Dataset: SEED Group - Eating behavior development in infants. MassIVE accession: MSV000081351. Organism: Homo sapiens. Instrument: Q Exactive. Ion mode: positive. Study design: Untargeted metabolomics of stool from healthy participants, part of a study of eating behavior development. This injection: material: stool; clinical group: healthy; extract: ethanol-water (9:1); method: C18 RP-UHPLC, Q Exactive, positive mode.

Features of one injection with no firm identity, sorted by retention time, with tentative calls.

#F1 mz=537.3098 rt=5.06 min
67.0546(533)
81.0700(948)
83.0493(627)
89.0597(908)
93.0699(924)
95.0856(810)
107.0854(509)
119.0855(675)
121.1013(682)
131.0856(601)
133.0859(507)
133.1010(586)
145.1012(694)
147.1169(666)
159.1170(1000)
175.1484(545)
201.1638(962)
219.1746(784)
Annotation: By mass alone: 159.1170 C12H15+, 147.1169 C11H15+, 145.1012 C11H13+, 131.0856 C10H11+, 121.1013 C9H13+, 119.0855 C9H11+, 107.0854 C8H11+, 95.0856 C7H11+, 93.0699 C7H9+, 89.0597 C4H9O2+, 83.0493 C5H7O+, 81.0700 C6H9+, 67.0546 C5H7+. Often a marker: 89.0597 (polyethylene glycol unit); isomers are possible. Formula: undetermined. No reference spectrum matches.

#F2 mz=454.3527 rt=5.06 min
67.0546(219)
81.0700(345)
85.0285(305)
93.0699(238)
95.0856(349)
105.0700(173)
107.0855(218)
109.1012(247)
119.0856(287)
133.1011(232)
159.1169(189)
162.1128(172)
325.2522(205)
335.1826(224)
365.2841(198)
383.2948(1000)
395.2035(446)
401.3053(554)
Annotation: Likely formula C26H44O5 ([M+NH4]+, ion C26H48NO5+). Likely class: Steroids and steroid derivatives. Estimated probability 0.89.
Peak assignments: 67.0546 = C5H7+; 81.0700 = C6H9+; 85.0285 = C4H5O2+; 93.0699 = C7H9+; 95.0856 = C7H11+; 105.0700 = C8H9+; 107.0855 = C8H11+; 109.1012 = C8H13+; 119.0856 = C9H11+; 159.1169 = C12H15+; 162.1128 = C7H16NO3+; 325.2522 = C23H33O+ (C3H15NO4 lost); 365.2841 = C26H37O+ (H11NO4 lost); 383.2948 = C26H39O2+ (H9NO3 lost); 401.3053 = C26H41O3+ (2 H2O + NH3 lost)

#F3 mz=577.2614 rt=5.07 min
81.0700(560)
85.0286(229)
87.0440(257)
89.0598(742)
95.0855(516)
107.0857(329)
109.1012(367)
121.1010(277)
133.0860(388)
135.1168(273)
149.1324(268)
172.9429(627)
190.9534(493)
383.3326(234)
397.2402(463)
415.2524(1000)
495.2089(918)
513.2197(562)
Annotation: By mass alone: 149.1324 C11H17+, 135.1168 C10H15+, 121.1010 C9H13+, 109.1012 C8H13+, 107.0857 C8H11+, 95.0855 C7H11+, 89.0598 C4H9O2+, 87.0440 C4H7O2+, 85.0286 C4H5O2+, 81.0700 C6H9+. Often a marker: 89.0598 (polyethylene glycol unit); isomers are possible. Formula: undetermined. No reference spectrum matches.

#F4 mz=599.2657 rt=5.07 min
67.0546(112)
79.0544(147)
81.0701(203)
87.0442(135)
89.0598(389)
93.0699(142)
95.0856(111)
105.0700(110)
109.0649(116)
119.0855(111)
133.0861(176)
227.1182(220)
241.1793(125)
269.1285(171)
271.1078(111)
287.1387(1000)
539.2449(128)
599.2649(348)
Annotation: Best ion formula, uncertain: C27H44NaO13+. Another ion of the same compound would help confirm this. Estimated probability 0.70.
Peak assignments: 67.0546 = C5H7+; 79.0544 = C6H7+; 81.0701 = C6H9+; 87.0442 = C4H7O2+; 89.0598 = C4H9O2+; 93.0699 = C7H9+; 95.0856 = C7H11+; 105.0700 = C8H9+; 109.0649 = C7H9O+; 119.0855 = C9H11+; 241.1793 = C14H25O3+; 539.2449 = C25H40NaO11+ (C2H4O2 lost); 599.2649 = C27H44NaO13+ (precursor)

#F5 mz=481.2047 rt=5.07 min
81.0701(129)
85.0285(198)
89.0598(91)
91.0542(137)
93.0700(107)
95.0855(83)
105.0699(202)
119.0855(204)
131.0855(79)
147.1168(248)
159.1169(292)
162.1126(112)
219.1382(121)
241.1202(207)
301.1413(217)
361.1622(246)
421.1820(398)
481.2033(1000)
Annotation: Likely formula C22H34O10 ([M+Na]+, ion C22H34NaO10+). Estimated probability 0.82.
Peak assignments: 81.0701 = C6H9+; 85.0285 = C4H5O2+; 89.0598 = C4H9O2+; 91.0542 = C7H7+; 93.0700 = C7H9+; 95.0855 = C7H11+; 105.0699 = C8H9+; 119.0855 = C9H11+; 131.0855 = C10H11+; 147.1168 = C11H15+; 159.1169 = C12H15+; 219.1382 = C14H19O2+; 241.1202 = C14H18NaO2+; 301.1413 = C16H22NaO4+ (C6H12O6 lost); 361.1622 = C18H26NaO6+ (C4H8O4 lost); 421.1820 = C20H30NaO8+ (C2H4O2 lost); 481.2033 = C22H34NaO10+ (precursor)

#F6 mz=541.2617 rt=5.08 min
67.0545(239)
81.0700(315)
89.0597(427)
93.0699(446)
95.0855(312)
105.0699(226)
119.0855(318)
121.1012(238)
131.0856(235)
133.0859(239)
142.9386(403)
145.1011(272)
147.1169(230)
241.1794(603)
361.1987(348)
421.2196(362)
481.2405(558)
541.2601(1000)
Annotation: Neutral losses: C2H4O2 to 481.2405, C6H12O6 to 361.1987. By mass alone: 147.1169 C11H15+, 145.1011 C11H13+, 131.0856 C10H11+, 121.1012 C9H13+, 119.0855 C9H11+, 105.0699 C8H9+, 95.0855 C7H11+, 93.0699 C7H9+, 89.0597 C4H9O2+, 81.0700 C6H9+, 67.0545 C5H7+. Often a marker: 89.0597 (polyethylene glycol unit); isomers are possible. Ranked ion formulas (unconfirmed): C25H42NaO11+, score 0.29. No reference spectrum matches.

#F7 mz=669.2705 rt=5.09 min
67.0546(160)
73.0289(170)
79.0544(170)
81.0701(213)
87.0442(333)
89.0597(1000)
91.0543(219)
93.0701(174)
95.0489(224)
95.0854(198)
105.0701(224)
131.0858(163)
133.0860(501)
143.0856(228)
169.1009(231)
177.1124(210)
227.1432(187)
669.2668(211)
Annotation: Ranked ion formulas (unconfirmed): C27H45N2O17+, score 0.60; C39H41O10+, score 0.10. If C27H45N2O17+: fragments: 227.1432 C16H19O+, 177.1124 C8H17O4+, 169.1009 C13H13+, 143.0856 C11H11+, 131.0858 C10H11+, 105.0701 C8H9+, 95.0854 C7H11+, 95.0489 C6H7O+, 93.0701 C7H9+, 91.0543 C7H7+, 89.0597 C4H9O2+, 87.0442 C4H7O2+, 81.0701 C6H9+, 79.0544 C6H7+, 73.0289 C3H5O2+, 67.0546 C5H7+. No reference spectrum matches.

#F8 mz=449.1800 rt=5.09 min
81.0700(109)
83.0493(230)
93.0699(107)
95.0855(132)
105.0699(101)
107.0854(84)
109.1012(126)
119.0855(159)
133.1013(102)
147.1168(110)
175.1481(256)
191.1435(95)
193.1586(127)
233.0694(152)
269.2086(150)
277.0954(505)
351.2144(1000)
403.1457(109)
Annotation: By mass alone: 147.1168 C11H15+, 119.0855 C9H11+, 109.1012 C8H13+, 107.0854 C8H11+, 105.0699 C8H9+, 95.0855 C7H11+, 93.0699 C7H9+, 83.0493 C5H7O+, 81.0700 C6H9+. Formula: undetermined. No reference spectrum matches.

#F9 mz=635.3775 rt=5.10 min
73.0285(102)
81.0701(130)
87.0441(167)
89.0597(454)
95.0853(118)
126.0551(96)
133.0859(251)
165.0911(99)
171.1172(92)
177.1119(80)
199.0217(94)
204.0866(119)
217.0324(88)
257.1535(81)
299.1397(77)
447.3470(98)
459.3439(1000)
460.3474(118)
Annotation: Likely formula C33H56O10 ([M+Na]+, ion C33H56NaO10+). Likely class: Steroids and steroid derivatives. Estimated probability 0.85.
Peak assignments: 73.0285 = C3H5O2+; 81.0701 = C6H9+; 87.0441 = C4H7O2+; 89.0597 = C4H9O2+; 95.0853 = C7H11+; 165.0911 = C10H13O2+; 171.1172 = C13H15+; 177.1119 = C8H17O4+; 199.0217 = C6H8NaO6+; 217.0324 = C6H10NaO7+; 257.1535 = C17H21O2+; 447.3470 = C28H47O4+ (C5H9NaO6 lost); 459.3439 = C27H48NaO4+ (C6H8O6 lost)

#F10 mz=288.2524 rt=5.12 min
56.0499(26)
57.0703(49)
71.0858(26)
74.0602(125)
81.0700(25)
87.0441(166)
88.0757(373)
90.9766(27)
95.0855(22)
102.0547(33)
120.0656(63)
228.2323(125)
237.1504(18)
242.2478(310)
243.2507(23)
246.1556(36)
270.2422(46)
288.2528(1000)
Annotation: Likely formula C16H33NO3 ([M+H]+, ion C16H34NO3+). Likely class: Carboxylic acids and derivatives. Estimated probability 0.94.
Candidates for C16H33NO3 [M+H]+, with the chance of each: 2-[dodecyl(2-hydroxyethyl)amino]acetic acid, CCCCCCCCCCCCN(CCO)CC(=O)O (0.25); something else (0.75)
Peak assignments: 56.0499 = C3H6N+; 57.0703 = C4H9+; 71.0858 = C5H11+; 74.0602 = C3H8NO+; 81.0700 = C6H9+; 87.0441 = C4H7O2+; 88.0757 = C4H10NO+; 95.0855 = C7H11+ (C9H23NO3 lost); 102.0547 = C4H8NO2+ (C12H26O lost); 120.0656 = C4H10NO3+ (C12H24 lost); 228.2323 = C14H30NO+ (C2H4O2 lost); 242.2478 = C15H32NO+ (CH2O2 lost); 270.2422 = C16H32NO2+ (H2O lost); 288.2528 = C16H34NO3+ (precursor)

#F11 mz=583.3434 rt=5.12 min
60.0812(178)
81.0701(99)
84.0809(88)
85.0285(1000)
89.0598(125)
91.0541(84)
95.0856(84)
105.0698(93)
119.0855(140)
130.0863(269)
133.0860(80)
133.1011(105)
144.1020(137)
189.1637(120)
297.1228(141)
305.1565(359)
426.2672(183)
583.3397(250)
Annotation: By mass alone: 144.1020 C7H14NO2+, 130.0863 C6H12NO2+, 119.0855 C9H11+, 105.0698 C8H9+, 95.0856 C7H11+, 91.0541 C7H7+, 89.0598 C4H9O2+, 85.0285 C4H5O2+, 84.0809 C5H10N+, 81.0701 C6H9+, 60.0812 C3H10N+. Often a marker: 85.0285 (the acylcarnitine marker); isomers are possible. Formula: undetermined. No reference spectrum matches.

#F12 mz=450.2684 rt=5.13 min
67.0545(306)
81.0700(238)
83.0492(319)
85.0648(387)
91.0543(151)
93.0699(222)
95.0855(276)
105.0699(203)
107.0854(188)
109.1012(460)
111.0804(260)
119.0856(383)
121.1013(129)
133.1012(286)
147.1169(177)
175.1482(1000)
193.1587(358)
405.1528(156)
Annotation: Likely formula C21H36O9 ([M+NH4]+, ion C21H40NO9+). Estimated probability 0.90.
Peak assignments: 67.0545 = C5H7+; 81.0700 = C6H9+; 83.0492 = C5H7O+; 85.0648 = C5H9O+; 91.0543 = C7H7+; 93.0699 = C7H9+; 95.0855 = C7H11+; 105.0699 = C8H9+; 107.0854 = C8H11+; 109.1012 = C8H13+; 111.0804 = C7H11O+; 119.0856 = C9H11+; 121.1013 = C9H13+; 147.1169 = C11H15+; 175.1482 = C13H19+; 193.1587 = C13H21O+

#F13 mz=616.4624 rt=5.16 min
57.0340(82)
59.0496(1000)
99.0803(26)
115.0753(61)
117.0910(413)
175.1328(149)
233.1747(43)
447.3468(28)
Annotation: [M+NH4]+ of C30H62O11, probably PPG (10), CC(O)COC(C)COC(C)COC(C)COC(C)COC(C)COC(C)COC(C)COC(C)COC(C)CO. Likely class: Organooxygen compounds. Estimated probability 0.81.
Candidates for C30H62O11 [M+NH4]+, with the chance of each: PPG (10), CC(O)COC(C)COC(C)COC(C)COC(C)COC(C)COC(C)COC(C)COC(C)COC(C)CO (0.81); CC(O)COC(C)COC(C)COC(C)COC(C)COCC(C)OCC(C)OCC(C)OCC(C)OCC(C)O (0.06); something else (0.13)
Peak assignments: 57.0340 = C3H5O+; 59.0496 = C3H7O+; 115.0753 = C6H11O2+; 117.0910 = C6H13O2+; 175.1328 = C9H19O3+; 233.1747 = C12H25O4+

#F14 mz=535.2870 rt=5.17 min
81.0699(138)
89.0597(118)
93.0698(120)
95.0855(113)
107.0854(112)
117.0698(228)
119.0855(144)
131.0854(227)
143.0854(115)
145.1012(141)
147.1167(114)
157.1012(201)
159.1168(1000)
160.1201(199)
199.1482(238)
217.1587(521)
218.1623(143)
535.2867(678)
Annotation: By mass alone: 159.1168 C12H15+, 157.1012 C12H13+, 147.1167 C11H15+, 145.1012 C11H13+, 143.0854 C11H11+, 131.0854 C10H11+, 119.0855 C9H11+, 117.0698 C9H9+, 107.0854 C8H11+, 95.0855 C7H11+, 93.0698 C7H9+, 89.0597 C4H9O2+, 81.0699 C6H9+. Formula: undetermined. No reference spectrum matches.

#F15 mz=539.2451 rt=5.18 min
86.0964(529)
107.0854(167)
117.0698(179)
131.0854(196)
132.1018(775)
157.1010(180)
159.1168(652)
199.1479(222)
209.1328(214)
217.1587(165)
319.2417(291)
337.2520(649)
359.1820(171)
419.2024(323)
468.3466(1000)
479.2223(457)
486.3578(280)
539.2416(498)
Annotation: Neutral losses: C6H12O6 to 359.1820. By mass alone: 159.1168 C12H15+, 157.1010 C12H13+, 132.1018 C6H14NO2+, 131.0854 C10H11+, 117.0698 C9H9+, 107.0854 C8H11+, 86.0964 C5H12N+. Often a marker: 86.0964 (leucine or isoleucine immonium); isomers are possible. Formula: undetermined. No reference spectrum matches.

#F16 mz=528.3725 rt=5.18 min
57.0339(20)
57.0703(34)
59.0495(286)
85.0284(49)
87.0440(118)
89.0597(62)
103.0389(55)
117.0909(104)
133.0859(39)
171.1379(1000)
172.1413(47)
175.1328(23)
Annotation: Tentatively CCCCCCCC(=O)OCCOCCOCCOCCOCCOCCOCCOCCOC (C25H50O10, [M+NH4]+). Estimated probability 0.53.
Candidates for C25H50O10 [M+NH4]+, with the chance of each: CCCCCCCC(=O)OCCOCCOCCOCCOCCOCCOCCOCCOC (0.53); something else (0.47)
Peak assignments: 59.0495 = C3H7O+; 85.0284 = C4H5O2+; 87.0440 = C4H7O2+; 89.0597 = C4H9O2+; 103.0389 = C4H7O3+; 117.0909 = C6H13O2+; 171.1379 = C10H19O2+

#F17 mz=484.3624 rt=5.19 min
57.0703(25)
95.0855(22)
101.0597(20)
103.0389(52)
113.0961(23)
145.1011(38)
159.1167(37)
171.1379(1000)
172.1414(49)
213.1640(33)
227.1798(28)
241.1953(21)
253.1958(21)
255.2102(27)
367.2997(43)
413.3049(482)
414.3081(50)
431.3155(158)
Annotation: Likely formula C27H46O6 ([M+NH4]+, ion C27H50NO6+). Likely class: Steroids and steroid derivatives. Estimated probability 0.97.
Candidates for C27H46O6 [M+NH4]+, with the chance of each: CC(CCC(O)C(C)C(=O)O)C1CCC2C3C(O)CC4CC(O)CCC4(C)C3CC(O)C12C (0.12); CC(CCCC(C)(O)C(=O)O)C1CCC2C3C(O)CC4CC(O)CCC4(C)C3CC(O)C12C (0.06); CC(CCC(O)C(C)C1C(O)CC2C3C(O)CC4CC(O)CCC4(C)C3CCC21C)C(=O)O (0.03); something else (0.79)
Peak assignments: 103.0389 = C4H7O3+; 171.1379 = C10H19O2+; 367.2997 = C26H39O+ (CH11NO5 lost); 413.3049 = C27H41O3+ (H9NO3 lost); 431.3155 = C27H43O4+ (2 H2O + NH3 lost)

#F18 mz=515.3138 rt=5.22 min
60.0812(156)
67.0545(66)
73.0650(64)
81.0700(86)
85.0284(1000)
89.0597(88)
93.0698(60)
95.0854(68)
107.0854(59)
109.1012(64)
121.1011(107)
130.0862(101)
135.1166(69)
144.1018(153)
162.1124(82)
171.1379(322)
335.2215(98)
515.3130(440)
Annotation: Ranked ion formulas (unconfirmed): C26H47N2O6S+, score 0.60. If C26H47N2O6S+: fragment formulas: 335.2215 C20H31O4+, 171.1379 C10H19O2+, 162.1124 C7H16NO3+, 144.1018 C7H14NO2+, 135.1166 C10H15+, 130.0862 C6H12NO2+, 121.1011 C9H13+, 109.1012 C8H13+, 107.0854 C8H11+, 95.0854 C7H11+, 93.0698 C7H9+, 85.0284 C4H5O2+, 81.0700 C6H9+, 73.0650 C4H9O+, 67.0545 C5H7+, 60.0812 C3H10N+. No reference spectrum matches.

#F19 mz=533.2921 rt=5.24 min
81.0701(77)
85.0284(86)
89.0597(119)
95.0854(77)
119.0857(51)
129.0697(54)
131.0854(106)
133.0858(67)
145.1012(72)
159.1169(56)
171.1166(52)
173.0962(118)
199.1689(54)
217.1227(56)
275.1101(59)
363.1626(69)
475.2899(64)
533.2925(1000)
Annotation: Best ion formula, uncertain: C24H46NaO11+. Estimated probability 0.67.
Candidates for C24H46O11 [M+Na]+, with the chance of each: CCCCCCCC(=O)OCCOCCOCCOCCOCCOCCOCCOCC(=O)O (0.38); something else (0.62)
Peak assignments: 81.0701 = C6H9+; 85.0284 = C4H5O2+; 89.0597 = C4H9O2+; 95.0854 = C7H11+; 119.0857 = C9H11+; 129.0697 = C10H9+; 131.0854 = C10H11+; 145.1012 = C11H13+; 159.1169 = C12H15+; 171.1166 = C13H15+; 173.0962 = C12H13O+; 199.1689 = C12H23O2+; 217.1227 = C14H17O2+; 275.1101 = C10H20NaO7+; 363.1626 = C14H28NaO9+ (C10H18O2 lost); 475.2899 = C24H43O9+ (H3NaO2 lost); 533.2925 = C24H46NaO11+ (precursor)

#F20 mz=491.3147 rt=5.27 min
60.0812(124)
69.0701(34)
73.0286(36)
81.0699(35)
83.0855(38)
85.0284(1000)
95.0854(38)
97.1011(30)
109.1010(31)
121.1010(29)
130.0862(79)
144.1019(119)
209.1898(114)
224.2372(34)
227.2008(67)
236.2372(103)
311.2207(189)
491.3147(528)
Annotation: By mass alone: 144.1019 C7H14NO2+, 130.0862 C6H12NO2+, 85.0284 C4H5O2+, 60.0812 C3H10N+. Often a marker: 85.0284 (the acylcarnitine marker); isomers are possible. Ranked ion formulas (unconfirmed): C24H47N2O6S+, score 0.26. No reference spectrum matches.

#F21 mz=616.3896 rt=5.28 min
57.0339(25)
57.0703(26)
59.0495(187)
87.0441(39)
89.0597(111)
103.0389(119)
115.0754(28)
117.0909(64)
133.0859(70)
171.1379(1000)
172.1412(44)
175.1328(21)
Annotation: [M+NH4]+ of C28H54O13, probably CCCCCCCC(=O)OCCOCCOCCOCCOCCOCCOCCOCCOCCOCC(=O)O. Likely class: Carboxylic acids and derivatives. Estimated probability 0.74.
Candidates for C28H54O13 [M+NH4]+, with the chance of each: CCCCCCCC(=O)OCCOCCOCCOCCOCCOCCOCCOCCOCCOCC(=O)O (0.74); CCCCC(CC)C(=O)OCCOCCOCCOCCOCCOCCOCCOCCOCCOCC(=O)O (0.04); something else (0.22)
Peak assignments: 59.0495 = C3H7O+; 89.0597 = C4H9O2+; 103.0389 = C4H7O3+; 117.0909 = C6H13O2+; 171.1379 = C10H19O2+

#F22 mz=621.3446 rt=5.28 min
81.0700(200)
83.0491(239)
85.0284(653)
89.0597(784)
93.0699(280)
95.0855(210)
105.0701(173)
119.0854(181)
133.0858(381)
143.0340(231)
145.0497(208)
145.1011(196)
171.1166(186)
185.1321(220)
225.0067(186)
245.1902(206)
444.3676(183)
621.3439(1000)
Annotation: Tentatively CCCCCCCC(=O)OCCOCCOCCOCCOCCOCCOCCOCCOCCOCC(=O)O (C28H54O13, [M+Na]+). Likely class: Carboxylic acids and derivatives. Another ion of the same compound would help confirm this. Estimated probability 0.70.
Peak assignments: 81.0700 = C6H9+; 83.0491 = C5H7O+; 85.0284 = C4H5O2+; 89.0597 = C4H9O2+; 93.0699 = C7H9+; 95.0855 = C7H11+; 105.0701 = C8H9+; 119.0854 = C9H11+; 143.0340 = C6H7O4+; 145.0497 = C6H9O4+; 145.1011 = C11H13+; 171.1166 = C13H15+; 185.1321 = C14H17+; 245.1902 = C17H25O+; 621.3439 = C28H54NaO13+ (precursor)

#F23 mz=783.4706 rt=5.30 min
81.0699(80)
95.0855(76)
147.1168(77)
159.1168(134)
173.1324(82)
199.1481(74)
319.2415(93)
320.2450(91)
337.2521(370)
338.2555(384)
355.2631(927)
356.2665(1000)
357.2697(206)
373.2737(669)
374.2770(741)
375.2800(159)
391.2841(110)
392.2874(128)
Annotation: Best ion formula, uncertain: C36H72NaO16+. Another ion of the same compound would help confirm this.

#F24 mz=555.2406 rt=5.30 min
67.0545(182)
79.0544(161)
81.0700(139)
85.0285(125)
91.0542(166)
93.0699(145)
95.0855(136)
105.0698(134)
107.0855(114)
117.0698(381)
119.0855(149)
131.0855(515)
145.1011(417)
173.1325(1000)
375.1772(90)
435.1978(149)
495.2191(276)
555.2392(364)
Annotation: Likely formula C25H40O12 ([M+Na]+, ion C25H40NaO12+). Another ion of the same compound would help confirm this. Estimated probability 0.73.
Peak assignments: 67.0545 = C5H7+; 79.0544 = C6H7+; 81.0700 = C6H9+; 85.0285 = C4H5O2+; 91.0542 = C7H7+; 93.0699 = C7H9+; 95.0855 = C7H11+; 105.0698 = C8H9+; 107.0855 = C8H11+; 117.0698 = C9H9+; 119.0855 = C9H11+; 131.0855 = C10H11+; 145.1011 = C11H13+; 173.1325 = C13H17+; 375.1772 = C19H28NaO6+ (C6H12O6 lost); 435.1978 = C21H32NaO8+ (C4H8O4 lost); 495.2191 = C23H36NaO10+ (C2H4O2 lost); 555.2392 = C25H40NaO12+ (precursor)

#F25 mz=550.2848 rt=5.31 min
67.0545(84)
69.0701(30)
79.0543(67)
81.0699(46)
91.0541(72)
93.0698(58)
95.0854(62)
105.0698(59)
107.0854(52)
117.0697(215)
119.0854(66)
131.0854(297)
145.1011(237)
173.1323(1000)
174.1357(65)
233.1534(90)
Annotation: Likely formula C25H40O12 ([M+NH4]+, ion C25H44NO12+). Estimated probability 0.79.
Peak assignments: 67.0545 = C5H7+; 79.0543 = C6H7+; 81.0699 = C6H9+; 91.0541 = C7H7+; 93.0698 = C7H9+; 95.0854 = C7H11+; 105.0698 = C8H9+; 107.0854 = C8H11+; 117.0697 = C9H9+; 119.0854 = C9H11+; 131.0854 = C10H11+; 145.1011 = C11H13+; 173.1323 = C13H17+; 233.1534 = C15H21O2+
